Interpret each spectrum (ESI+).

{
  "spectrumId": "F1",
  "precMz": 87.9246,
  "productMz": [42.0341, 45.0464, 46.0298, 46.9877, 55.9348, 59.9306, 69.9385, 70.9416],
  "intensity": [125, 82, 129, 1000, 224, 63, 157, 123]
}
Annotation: Likely inorganic or metal-containing ion. (p = 0.80).

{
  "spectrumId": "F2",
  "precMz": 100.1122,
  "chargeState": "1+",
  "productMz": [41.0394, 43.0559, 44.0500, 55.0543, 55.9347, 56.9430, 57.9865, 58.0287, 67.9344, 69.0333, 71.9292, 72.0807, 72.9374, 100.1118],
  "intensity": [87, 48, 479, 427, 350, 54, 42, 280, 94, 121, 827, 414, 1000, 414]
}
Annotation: Ion C6H14N+, likely [M+H]+ of C6H13N; structure open. Some main peaks are unassigned, so the spectrum may be mixed.

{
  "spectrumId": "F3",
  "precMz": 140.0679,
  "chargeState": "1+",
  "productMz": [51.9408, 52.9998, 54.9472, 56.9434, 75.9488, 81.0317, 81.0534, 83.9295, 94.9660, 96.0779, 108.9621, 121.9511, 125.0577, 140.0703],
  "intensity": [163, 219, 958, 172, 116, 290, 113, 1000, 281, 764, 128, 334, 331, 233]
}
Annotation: Ion formula probably C5H11NNaO2+. This spectrum alone may not be enough to confirm it. Some main peaks are unassigned, so the spectrum may be mixed.

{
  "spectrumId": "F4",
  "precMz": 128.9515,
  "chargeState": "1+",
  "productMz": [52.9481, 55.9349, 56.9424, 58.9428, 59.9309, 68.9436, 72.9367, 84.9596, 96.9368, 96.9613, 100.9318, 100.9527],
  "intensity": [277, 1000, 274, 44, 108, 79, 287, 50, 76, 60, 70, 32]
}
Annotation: Likely inorganic or metal-containing ion. (p = 0.80).

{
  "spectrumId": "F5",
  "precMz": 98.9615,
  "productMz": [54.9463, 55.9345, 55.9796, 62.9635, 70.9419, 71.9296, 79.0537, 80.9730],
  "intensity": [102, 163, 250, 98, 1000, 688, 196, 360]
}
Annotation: Likely inorganic or metal-containing ion. (p = 0.80).

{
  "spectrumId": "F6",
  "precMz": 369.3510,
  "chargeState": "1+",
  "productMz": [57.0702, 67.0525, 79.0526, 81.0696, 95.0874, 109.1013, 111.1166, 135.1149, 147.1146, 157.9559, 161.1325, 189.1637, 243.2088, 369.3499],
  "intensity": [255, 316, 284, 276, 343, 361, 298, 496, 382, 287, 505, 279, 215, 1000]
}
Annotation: Ion formula probably C27H45+. This spectrum alone may not be enough to confirm it. Some main peaks are unassigned, so the spectrum may be mixed.

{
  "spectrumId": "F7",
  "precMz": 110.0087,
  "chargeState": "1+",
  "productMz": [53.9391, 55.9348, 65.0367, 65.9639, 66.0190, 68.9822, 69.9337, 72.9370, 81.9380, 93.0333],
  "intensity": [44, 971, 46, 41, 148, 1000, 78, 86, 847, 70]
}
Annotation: Likely inorganic or metal-containing ion. (p = 0.80).

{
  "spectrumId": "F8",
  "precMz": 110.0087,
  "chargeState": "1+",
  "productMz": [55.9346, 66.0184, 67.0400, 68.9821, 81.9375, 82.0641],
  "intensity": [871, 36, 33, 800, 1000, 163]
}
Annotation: Likely inorganic or metal-containing ion. (p = 0.80).

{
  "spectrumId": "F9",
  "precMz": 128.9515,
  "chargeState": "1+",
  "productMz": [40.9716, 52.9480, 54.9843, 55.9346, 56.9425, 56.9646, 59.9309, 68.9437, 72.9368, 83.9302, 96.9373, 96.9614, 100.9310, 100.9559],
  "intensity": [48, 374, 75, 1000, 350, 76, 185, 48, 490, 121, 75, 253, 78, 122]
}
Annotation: Likely inorganic or metal-containing ion. (p = 0.80).

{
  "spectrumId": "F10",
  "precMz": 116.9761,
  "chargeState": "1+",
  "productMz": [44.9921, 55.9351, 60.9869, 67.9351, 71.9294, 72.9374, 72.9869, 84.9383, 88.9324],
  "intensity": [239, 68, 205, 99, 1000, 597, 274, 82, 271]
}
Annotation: Likely inorganic or metal-containing ion. (p = 0.80).

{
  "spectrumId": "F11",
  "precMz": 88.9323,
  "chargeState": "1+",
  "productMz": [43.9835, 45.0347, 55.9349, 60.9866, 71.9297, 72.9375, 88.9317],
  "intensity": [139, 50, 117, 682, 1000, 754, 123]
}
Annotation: Likely inorganic or metal-containing ion. (p = 0.80).

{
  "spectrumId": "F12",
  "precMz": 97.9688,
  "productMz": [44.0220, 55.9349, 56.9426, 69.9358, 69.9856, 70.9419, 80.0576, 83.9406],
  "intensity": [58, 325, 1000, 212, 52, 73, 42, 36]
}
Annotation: Likely inorganic or metal-containing ion. (p = 0.80).

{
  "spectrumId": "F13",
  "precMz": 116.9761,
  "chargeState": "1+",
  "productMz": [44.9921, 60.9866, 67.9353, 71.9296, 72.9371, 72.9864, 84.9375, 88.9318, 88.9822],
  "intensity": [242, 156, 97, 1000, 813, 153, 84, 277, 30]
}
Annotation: Likely inorganic or metal-containing ion. (p = 0.80).

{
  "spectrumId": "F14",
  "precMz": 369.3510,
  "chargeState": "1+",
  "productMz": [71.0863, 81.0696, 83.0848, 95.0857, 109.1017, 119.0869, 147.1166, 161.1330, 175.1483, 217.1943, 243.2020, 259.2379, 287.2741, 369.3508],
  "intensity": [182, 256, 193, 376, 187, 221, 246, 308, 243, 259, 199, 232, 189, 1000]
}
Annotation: Ion formula C27H45+; adduct and structure open.

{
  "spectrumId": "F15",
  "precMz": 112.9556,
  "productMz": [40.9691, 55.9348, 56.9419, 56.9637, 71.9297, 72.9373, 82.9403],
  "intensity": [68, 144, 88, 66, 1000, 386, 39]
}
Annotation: Likely inorganic or metal-containing ion. (p = 0.80).

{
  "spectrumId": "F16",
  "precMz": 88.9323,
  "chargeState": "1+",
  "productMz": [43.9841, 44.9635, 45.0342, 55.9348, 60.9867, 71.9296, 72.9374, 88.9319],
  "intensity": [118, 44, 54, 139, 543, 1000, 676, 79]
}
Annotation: Likely inorganic or metal-containing ion. (p = 0.80).

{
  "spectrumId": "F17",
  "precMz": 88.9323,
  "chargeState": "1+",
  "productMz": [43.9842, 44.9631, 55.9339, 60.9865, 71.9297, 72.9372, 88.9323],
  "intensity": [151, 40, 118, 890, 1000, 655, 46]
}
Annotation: Likely inorganic or metal-containing ion. (p = 0.80).

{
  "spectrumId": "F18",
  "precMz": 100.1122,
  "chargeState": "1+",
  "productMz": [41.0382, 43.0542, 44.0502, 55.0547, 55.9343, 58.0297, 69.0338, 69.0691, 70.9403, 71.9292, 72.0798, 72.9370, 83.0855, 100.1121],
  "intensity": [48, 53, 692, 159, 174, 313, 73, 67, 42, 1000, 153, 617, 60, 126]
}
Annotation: Ion C6H14N+, likely [M+H]+ of C6H13N; structure open. Some main peaks are unassigned, so the spectrum may be mixed.

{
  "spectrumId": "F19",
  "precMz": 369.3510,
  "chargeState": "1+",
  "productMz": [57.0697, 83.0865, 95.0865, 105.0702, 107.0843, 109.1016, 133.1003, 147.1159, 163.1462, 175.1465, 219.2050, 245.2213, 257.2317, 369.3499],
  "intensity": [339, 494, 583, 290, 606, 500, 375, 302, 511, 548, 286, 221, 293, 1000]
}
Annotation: Low-mass fragments fit 147.1159 C11H15+, 133.1003 C10H13+, 109.1016 C8H13+, 105.0702 C8H9+, 57.0697 C4H9+. No confident formula. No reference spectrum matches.

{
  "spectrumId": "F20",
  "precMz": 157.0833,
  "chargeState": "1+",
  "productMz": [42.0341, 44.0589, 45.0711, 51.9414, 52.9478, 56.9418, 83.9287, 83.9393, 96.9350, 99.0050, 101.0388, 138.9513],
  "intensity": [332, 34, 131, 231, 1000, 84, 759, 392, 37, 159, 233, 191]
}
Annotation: No confident formula. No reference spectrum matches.

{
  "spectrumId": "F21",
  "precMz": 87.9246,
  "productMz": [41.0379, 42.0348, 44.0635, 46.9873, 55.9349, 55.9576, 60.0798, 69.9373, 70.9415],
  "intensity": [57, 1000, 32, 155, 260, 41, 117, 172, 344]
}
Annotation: Likely inorganic or metal-containing ion. (p = 0.80).

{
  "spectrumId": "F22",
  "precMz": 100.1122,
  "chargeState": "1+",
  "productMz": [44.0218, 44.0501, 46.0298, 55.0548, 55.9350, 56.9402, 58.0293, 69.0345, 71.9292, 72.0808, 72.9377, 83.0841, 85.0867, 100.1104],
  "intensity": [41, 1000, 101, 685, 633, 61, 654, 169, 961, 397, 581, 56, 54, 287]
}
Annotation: Ion C6H14N+, likely [M+H]+ of C6H13N; structure open. Some main peaks are unassigned, so the spectrum may be mixed.

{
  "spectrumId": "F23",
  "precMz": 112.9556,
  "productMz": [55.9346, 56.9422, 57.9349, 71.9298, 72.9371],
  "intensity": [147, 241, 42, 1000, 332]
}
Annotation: Likely inorganic or metal-containing ion. (p = 0.80).

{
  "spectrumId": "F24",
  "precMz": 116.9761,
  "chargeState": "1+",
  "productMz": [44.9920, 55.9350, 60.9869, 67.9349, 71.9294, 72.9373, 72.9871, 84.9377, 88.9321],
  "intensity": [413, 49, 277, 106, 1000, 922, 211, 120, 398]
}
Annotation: Likely inorganic or metal-containing ion. (p = 0.80).

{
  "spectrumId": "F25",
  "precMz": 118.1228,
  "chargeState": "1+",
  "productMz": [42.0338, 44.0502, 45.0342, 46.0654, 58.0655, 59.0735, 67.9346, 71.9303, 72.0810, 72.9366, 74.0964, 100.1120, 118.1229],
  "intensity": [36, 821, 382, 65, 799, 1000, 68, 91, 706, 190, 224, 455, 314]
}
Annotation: [M+H]+ of C6H15NO, probably N,N-Diethylethanolamine, CCN(CC)CCO. Likely class: Organonitrogen compounds. (p = 0.80).
Structure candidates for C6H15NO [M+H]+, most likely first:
  N,N-Diethylethanolamine, CCN(CC)CCO, p=0.80
  not listed, p=0.20
Assigned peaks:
  44.0502 C2H6N+
  45.0342 C2H5O+
  46.0654 C2H8N+
  58.0655 C3H8N+
  72.0810 C4H10N+
  74.0964 C4H12N+
  100.1120 C6H14N+
  118.1229 precursor

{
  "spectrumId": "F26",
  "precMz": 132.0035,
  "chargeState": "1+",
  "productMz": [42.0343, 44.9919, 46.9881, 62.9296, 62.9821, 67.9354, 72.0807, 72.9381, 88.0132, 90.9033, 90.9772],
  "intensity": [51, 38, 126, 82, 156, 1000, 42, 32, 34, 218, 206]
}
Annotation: Likely inorganic or metal-containing ion. (p = 0.80).

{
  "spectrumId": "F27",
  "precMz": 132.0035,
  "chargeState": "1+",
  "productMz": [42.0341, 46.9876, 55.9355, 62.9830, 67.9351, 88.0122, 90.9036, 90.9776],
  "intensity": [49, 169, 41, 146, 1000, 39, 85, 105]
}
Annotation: Likely inorganic or metal-containing ion. (p = 0.80).

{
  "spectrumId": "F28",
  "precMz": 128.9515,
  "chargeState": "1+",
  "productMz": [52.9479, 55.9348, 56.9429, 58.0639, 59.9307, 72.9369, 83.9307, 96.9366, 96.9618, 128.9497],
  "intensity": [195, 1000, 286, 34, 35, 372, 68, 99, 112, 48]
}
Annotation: Likely inorganic or metal-containing ion. (p = 0.80).

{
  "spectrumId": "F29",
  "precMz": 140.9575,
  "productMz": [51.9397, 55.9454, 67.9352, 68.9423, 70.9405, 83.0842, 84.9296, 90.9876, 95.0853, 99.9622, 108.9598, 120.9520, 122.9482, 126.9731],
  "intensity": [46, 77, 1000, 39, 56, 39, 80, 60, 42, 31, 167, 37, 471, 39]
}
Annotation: Likely inorganic or metal-containing ion. (p = 0.80).

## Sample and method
Sample origin: Homo sapiens
Instrument: 6545 Q-TOF LC/MS
Study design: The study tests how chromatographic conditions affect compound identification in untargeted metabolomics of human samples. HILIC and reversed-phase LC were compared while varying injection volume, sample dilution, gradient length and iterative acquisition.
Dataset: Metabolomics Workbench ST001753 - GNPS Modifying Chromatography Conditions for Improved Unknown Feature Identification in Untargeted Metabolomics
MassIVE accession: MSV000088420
